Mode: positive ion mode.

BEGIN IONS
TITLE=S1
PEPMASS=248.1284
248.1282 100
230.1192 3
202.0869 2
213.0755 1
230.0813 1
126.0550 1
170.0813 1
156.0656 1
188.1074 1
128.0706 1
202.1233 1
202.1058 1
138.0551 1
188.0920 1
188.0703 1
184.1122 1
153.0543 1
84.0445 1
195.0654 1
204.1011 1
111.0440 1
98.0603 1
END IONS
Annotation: Ion formula probably C14H18NO3+. Estimated probability 0.90. RT 1.1 min.
Peak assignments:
- 84.0445 = C4H6NO+ loss of C10H12O2
- 98.0603 = C5H8NO+ loss of C9H10O2
- 111.0440 = C6H7O2+ loss of C8H11NO
- 126.0550 = C6H8NO2+ loss of C8H10O
- 128.0706 = C6H10NO2+ loss of C8H8O
- 138.0551 = C7H8NO2+ loss of C7H10O
- 153.0543 = C8H9O3+ loss of C6H9N
- 156.0656 = C7H10NO3+ loss of C7H8
- 170.0813 = C8H12NO3+ loss of C6H6
- 184.1122 = C13H14N+ loss of CH2O2 + H2O
- 188.0703 = C11H10NO2+ loss of C3H8O
- 188.1074 = C12H14NO+ loss of C2H4O2
- 202.0869 = C12H12NO2+ loss of C2H6O
- 202.1233 = C13H16NO+ loss of CH2O2
- 248.1282 = precursor

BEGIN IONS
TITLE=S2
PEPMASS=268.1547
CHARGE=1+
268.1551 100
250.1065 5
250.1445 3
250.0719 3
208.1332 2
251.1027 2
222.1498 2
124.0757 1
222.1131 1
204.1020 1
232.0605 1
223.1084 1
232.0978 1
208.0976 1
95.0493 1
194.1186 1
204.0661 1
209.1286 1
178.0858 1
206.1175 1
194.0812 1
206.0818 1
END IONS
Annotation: The ion is C14H22NO4+. Another ion of the same compound would help confirm this. Estimated probability 0.95. RT 1.1 min.
Peak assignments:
- 95.0493 = C6H7O+ loss of C8H15NO3
- 124.0757 = C7H10NO+ loss of C7H12O3
- 178.0858 = C10H12NO2+ loss of C4H10O2
- 194.0812 = C10H12NO3+ loss of C4H10O
- 194.1186 = C11H16NO2+ loss of C3H6O2
- 204.1020 = C12H14NO2+ loss of C2H8O2
- 206.0818 = C11H12NO3+ loss of C3H10O
- 206.1175 = C12H16NO2+ loss of C2H6O2
- 208.0976 = C11H14NO3+ loss of C3H8O
- 208.1332 = C12H18NO2+ loss of C2H4O2
- 222.1131 = C12H16NO3+ loss of C2H6O
- 222.1498 = C13H20NO2+ loss of CH2O2
- 250.1445 = C14H20NO3+ loss of H2O
- 268.1551 = precursor

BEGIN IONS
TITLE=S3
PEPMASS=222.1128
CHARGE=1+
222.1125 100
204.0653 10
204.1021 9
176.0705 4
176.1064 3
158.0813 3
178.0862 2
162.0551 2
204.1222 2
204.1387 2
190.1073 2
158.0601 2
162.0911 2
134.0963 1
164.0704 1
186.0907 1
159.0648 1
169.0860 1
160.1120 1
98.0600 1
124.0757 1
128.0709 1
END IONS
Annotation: The ion is C12H16NO3+. Estimated probability 0.98. RT 1.1 min.
Peak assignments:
- 98.0600 = C5H8NO+ loss of C7H8O2
- 124.0757 = C7H10NO+ loss of C5H6O2
- 128.0709 = C6H10NO2+ loss of C6H6O
- 134.0963 = C9H12N+ loss of C3H4O3
- 158.0601 = C10H8NO+ loss of C2H8O2
- 158.0813 = C7H12NO3+ loss of C5H4
- 160.1120 = C11H14N+ loss of CH2O3
- 162.0551 = C9H8NO2+ loss of C3H8O
- 162.0911 = C10H12NO+ loss of C2H4O2
- 164.0704 = C9H10NO2+ loss of C3H6O
- 169.0860 = C9H13O3+ loss of C3H3N
- 176.0705 = C10H10NO2+ loss of C2H6O
- 176.1064 = C11H14NO+ loss of CH2O2
- 178.0862 = C10H12NO2+ loss of C2H4O
- 186.0907 = C12H12NO+ loss of 2 H2O
- 204.1021 = C12H14NO2+ loss of H2O
- 222.1125 = precursor

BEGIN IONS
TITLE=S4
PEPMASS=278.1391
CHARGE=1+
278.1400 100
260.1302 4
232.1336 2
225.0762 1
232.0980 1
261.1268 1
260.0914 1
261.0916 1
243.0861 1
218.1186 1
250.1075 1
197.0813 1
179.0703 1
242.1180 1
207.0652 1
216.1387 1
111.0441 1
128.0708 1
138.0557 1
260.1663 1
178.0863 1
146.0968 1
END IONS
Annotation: Ion formula probably C15H20NO4+. Estimated probability 0.81. RT 1.1 min.
Peak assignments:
- 111.0441 = C6H7O2+ loss of C9H13NO2
- 128.0708 = C6H10NO2+ loss of C9H10O2
- 138.0557 = C7H8NO2+ loss of C8H12O2
- 146.0968 = C10H12N+ loss of C5H8O4
- 178.0863 = C10H12NO2+ loss of C5H8O2
- 179.0703 = C10H11O3+ loss of C5H9NO
- 197.0813 = C10H13O4+ loss of C5H7N
- 207.0652 = C11H11O4+ loss of C4H9N
- 216.1387 = C14H18NO+ loss of CH2O3
- 218.1186 = C13H16NO2+ loss of C2H4O2
- 232.0980 = C13H14NO3+ loss of C2H6O
- 232.1336 = C14H18NO2+ loss of CH2O2
- 242.1180 = C15H16NO2+ loss of 2 H2O
- 250.1075 = C13H16NO4+ loss of C2H4
- 278.1400 = precursor

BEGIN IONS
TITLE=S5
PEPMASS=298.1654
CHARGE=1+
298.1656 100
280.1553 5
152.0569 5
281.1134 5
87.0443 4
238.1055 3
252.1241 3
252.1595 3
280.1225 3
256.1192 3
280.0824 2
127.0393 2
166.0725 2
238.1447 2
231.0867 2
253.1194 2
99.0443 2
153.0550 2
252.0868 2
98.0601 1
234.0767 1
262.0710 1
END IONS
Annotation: Ion formula probably C15H24NO5+. Estimated probability 0.89. RT 1.1 min.
Peak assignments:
- 87.0443 = C4H7O2+
- 98.0601 = C5H8NO+
- 99.0443 = C5H7O2+ loss of C10H17NO3
- 127.0393 = C6H7O3+ loss of C9H17NO2
- 153.0550 = C8H9O3+ loss of C7H15NO2
- 238.1447 = C13H20NO3+ loss of C2H4O2
- 252.1241 = C13H18NO4+ loss of C2H6O
- 252.1595 = C14H22NO3+ loss of CH2O2
- 280.1553 = C15H22NO4+ loss of H2O
- 298.1656 = precursor

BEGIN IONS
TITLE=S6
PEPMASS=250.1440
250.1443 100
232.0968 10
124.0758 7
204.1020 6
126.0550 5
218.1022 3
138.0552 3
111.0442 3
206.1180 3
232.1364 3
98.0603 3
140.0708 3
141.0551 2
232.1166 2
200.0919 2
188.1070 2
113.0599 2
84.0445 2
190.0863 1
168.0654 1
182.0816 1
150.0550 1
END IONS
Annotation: The ion is C14H20NO3+. Estimated probability 0.99. RT 1.2 min.
Peak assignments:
- 84.0445 = C4H6NO+ loss of C10H14O2
- 98.0603 = C5H8NO+ loss of C9H12O2
- 111.0442 = C6H7O2+ loss of C8H13NO
- 113.0599 = C6H9O2+ loss of C8H11NO
- 124.0758 = C7H10NO+ loss of C7H10O2
- 126.0550 = C6H8NO2+ loss of C8H12O
- 138.0552 = C7H8NO2+ loss of C7H12O
- 140.0708 = C7H10NO2+ loss of C7H10O
- 141.0551 = C7H9O3+ loss of C7H11N
- 150.0550 = C8H8NO2+ loss of C6H12O
- 168.0654 = C8H10NO3+ loss of C6H10
- 182.0816 = C9H12NO3+ loss of C5H8
- 188.1070 = C12H14NO+ loss of C2H6O2
- 190.0863 = C11H12NO2+ loss of C3H8O
- 204.1020 = C12H14NO2+ loss of C2H6O
- 206.1180 = C12H16NO2+ loss of C2H4O
- 250.1443 = precursor

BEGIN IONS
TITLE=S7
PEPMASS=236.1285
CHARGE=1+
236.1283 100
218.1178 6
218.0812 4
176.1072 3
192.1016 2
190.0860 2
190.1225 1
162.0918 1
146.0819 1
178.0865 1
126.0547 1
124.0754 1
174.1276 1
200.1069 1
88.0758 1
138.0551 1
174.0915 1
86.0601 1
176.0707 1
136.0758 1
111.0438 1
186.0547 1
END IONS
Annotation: Likely formula C13H17NO3 ([M+H]+, ion C13H18NO3+). Estimated probability 0.71. RT 1.2 min.
Peak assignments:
- 86.0601 = C4H8NO+ loss of C9H10O2
- 88.0758 = C4H10NO+ loss of C9H8O2
- 111.0438 = C6H7O2+ loss of C7H11NO
- 124.0754 = C7H10NO+ loss of C6H8O2
- 126.0547 = C6H8NO2+ loss of C7H10O
- 136.0758 = C8H10NO+ loss of C5H8O2
- 138.0551 = C7H8NO2+ loss of C6H10O
- 146.0819 = C6H12NO3+ loss of C7H6
- 162.0918 = C10H12NO+ loss of C3H6O2
- 174.0915 = C11H12NO+ loss of C2H6O2
- 174.1276 = C12H16N+ loss of CH2O3
- 176.0707 = C10H10NO2+ loss of C3H8O
- 176.1072 = C11H14NO+ loss of C2H4O2
- 178.0865 = C10H12NO2+ loss of C3H6O
- 190.0860 = C11H12NO2+ loss of C2H6O
- 190.1225 = C12H16NO+ loss of CH2O2
- 192.1016 = C11H14NO2+ loss of C2H4O
- 200.1069 = C13H14NO+ loss of 2 H2O
- 218.1178 = C13H16NO2+ loss of H2O
- 236.1283 = precursor
Structure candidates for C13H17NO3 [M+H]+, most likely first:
- Virosine B, O=C1C=C2CC3C(O)CC2(O1)C1CCCCN31 (16%)
- O=C1C=C2CC(O)C3CC2(O1)C1CCCCN31 (4%)
- O=C1C=C2C(O)CC3CC2(O1)C1CCCCN31 (3%)
- none of these (77%)

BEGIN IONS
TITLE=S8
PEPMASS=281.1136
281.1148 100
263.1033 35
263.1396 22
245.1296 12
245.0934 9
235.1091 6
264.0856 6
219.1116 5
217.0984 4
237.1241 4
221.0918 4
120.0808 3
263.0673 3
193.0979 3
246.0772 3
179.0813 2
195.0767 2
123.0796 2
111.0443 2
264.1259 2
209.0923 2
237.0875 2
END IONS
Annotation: The ion is C13H17N2O5+. This scan alone may not settle the call. RT 1.2 min.

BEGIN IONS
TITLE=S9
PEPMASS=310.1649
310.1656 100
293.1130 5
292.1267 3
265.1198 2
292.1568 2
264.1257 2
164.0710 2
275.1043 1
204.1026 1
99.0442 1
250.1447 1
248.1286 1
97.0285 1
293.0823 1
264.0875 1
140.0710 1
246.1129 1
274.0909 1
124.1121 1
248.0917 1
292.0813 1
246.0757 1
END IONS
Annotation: Ion formula probably C16H24NO5+. Another ion of the same compound would help confirm this. Estimated probability 0.80. RT 1.2 min.
Peak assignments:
- 97.0285 = C5H5O2+
- 99.0442 = C5H7O2+
- 124.1121 = C8H14N+ loss of C8H10O5
- 140.0710 = C7H10NO2+ loss of C9H14O3
- 164.0710 = C9H10NO2+ loss of C7H14O3
- 204.1026 = C12H14NO2+ loss of C4H10O3
- 246.1129 = C14H16NO3+ loss of C2H8O2
- 248.0917 = C13H14NO4+ loss of C3H10O
- 248.1286 = C14H18NO3+ loss of C2H6O2
- 250.1447 = C14H20NO3+ loss of C2H4O2
- 310.1656 = precursor

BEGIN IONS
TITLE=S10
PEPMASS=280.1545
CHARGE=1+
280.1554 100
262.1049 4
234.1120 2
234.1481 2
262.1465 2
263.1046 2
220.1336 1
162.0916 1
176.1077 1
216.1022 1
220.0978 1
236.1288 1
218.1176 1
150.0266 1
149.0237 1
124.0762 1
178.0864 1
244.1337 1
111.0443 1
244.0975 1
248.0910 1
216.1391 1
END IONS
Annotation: The ion is C15H22NO4+. Estimated probability 0.95. RT 1.2 min.
Peak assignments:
- 111.0443 = C6H7O2+ loss of C9H15NO2
- 124.0762 = C7H10NO+ loss of C8H12O3
- 149.0237 = C8H5O3+ loss of C7H17NO
- 162.0916 = C10H12NO+ loss of C5H10O3
- 176.1077 = C11H14NO+ loss of C4H8O3
- 178.0864 = C10H12NO2+ loss of C5H10O2
- 216.1022 = C13H14NO2+ loss of C2H8O2
- 216.1391 = C14H18NO+ loss of CH2O2 + H2O
- 218.1176 = C13H16NO2+ loss of C2H6O2
- 220.0978 = C12H14NO3+ loss of C3H8O
- 220.1336 = C13H18NO2+ loss of C2H4O2
- 234.1120 = C13H16NO3+ loss of C2H6O
- 234.1481 = C14H20NO2+ loss of CH2O2
- 236.1288 = C13H18NO3+ loss of C2H4O
- 244.1337 = C15H18NO2+ loss of 2 H2O
- 280.1554 = precursor

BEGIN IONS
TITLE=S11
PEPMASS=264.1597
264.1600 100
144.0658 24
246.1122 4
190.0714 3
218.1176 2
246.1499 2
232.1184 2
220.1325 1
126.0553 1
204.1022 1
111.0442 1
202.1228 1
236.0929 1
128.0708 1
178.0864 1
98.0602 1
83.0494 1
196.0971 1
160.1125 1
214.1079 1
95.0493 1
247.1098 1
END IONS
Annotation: Ion formula probably C15H22NO3+. Estimated probability 0.76. RT 1.3 min.
Peak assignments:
- 111.0442 = C6H7O2+ loss of C9H15NO
- 126.0553 = C6H8NO2+ loss of C9H14O
- 144.0658 = C6H10NO3+ loss of C9H12
- 202.1228 = C13H16NO+ loss of C2H6O2
- 204.1022 = C12H14NO2+ loss of C3H8O
- 218.1176 = C13H16NO2+ loss of C2H6O
- 220.1325 = C13H18NO2+ loss of C2H4O
- 246.1499 = C15H20NO2+ loss of H2O
- 264.1600 = precursor

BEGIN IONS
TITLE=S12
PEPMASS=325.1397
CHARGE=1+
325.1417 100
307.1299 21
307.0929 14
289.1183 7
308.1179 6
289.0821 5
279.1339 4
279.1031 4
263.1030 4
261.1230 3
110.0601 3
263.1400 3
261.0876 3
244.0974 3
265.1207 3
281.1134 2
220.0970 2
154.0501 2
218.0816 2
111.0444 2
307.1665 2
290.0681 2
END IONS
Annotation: Neutral losses: H2O to 307.1299, 2 H2O to 289.1183, CH2O2 to 279.1339, CH2O2 + H2O to 261.1230. Small ions: 154.0501 C7H8NO3+, 111.0444 C6H7O2+, 110.0601 C6H8NO+. RT 1.3 min.

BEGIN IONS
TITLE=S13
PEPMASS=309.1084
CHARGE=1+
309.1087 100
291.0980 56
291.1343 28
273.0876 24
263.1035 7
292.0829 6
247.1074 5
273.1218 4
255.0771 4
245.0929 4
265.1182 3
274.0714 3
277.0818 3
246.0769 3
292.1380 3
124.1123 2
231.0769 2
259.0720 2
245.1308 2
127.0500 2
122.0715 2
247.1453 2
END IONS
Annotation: Likely formula C14H16N2O6 ([M+H]+, ion C14H17N2O6+). Estimated probability 0.87. RT 1.5 min.
Peak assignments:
- 124.1123 = C8H14N+ loss of C6H3NO6
- 231.0769 = C12H11N2O3+ loss of C2H6O3
- 245.0929 = C13H13N2O3+ loss of CH2O2 + H2O
- 246.0769 = C13H12NO4+ loss of CH5NO2
- 247.1074 = C13H15N2O3+ loss of CH2O3
- 255.0771 = C14H11N2O3+ loss of 3 H2O
- 259.0720 = C13H11N2O4+ loss of CH6O2
- 263.1035 = C13H15N2O4+ loss of CH2O2
- 265.1182 = C13H17N2O4+ loss of CO2
- 273.0876 = C14H13N2O4+ loss of 2 H2O
- 274.0714 = C14H12NO5+ loss of H2O + NH3
- 277.0818 = C13H13N2O5+ loss of CH4O
- 291.0980 = C14H15N2O5+ loss of H2O
- 292.0829 = C14H14NO6+ loss of NH3
- 309.1087 = precursor

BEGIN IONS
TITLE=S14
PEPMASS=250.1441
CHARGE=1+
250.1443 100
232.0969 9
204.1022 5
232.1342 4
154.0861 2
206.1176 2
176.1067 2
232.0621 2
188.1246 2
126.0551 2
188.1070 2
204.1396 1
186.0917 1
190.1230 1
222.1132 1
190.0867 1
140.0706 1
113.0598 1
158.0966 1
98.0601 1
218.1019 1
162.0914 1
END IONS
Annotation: The ion is C14H20NO3+. Estimated probability 1.00. RT 1.5 min.
Peak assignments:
- 98.0601 = C5H8NO+ loss of C9H12O2
- 113.0598 = C6H9O2+ loss of C8H11NO
- 126.0551 = C6H8NO2+ loss of C8H12O
- 140.0706 = C7H10NO2+ loss of C7H10O
- 154.0861 = C8H12NO2+ loss of C6H8O
- 158.0966 = C11H12N+ loss of C3H8O3
- 162.0914 = C10H12NO+ loss of C4H8O2
- 176.1067 = C11H14NO+ loss of C3H6O2
- 186.0917 = C12H12NO+ loss of C2H8O2
- 188.1070 = C12H14NO+ loss of C2H6O2
- 190.0867 = C11H12NO2+ loss of C3H8O
- 190.1230 = C12H16NO+ loss of C2H4O2
- 204.1022 = C12H14NO2+ loss of C2H6O
- 206.1176 = C12H16NO2+ loss of C2H4O
- 222.1132 = C12H16NO3+ loss of C2H4
- 232.1342 = C14H18NO2+ loss of H2O
- 250.1443 = precursor

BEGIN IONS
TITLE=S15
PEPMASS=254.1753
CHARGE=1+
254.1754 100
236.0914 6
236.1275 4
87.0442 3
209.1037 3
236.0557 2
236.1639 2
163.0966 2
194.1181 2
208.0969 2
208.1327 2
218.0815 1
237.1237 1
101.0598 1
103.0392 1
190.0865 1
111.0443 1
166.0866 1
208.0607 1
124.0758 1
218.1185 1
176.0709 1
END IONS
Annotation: Ion formula probably C14H24NO3+. The call may need more than this one scan. RT 1.6 min.

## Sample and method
Source given for the study: environmental samples
Acquired on: Q Exactive
Material: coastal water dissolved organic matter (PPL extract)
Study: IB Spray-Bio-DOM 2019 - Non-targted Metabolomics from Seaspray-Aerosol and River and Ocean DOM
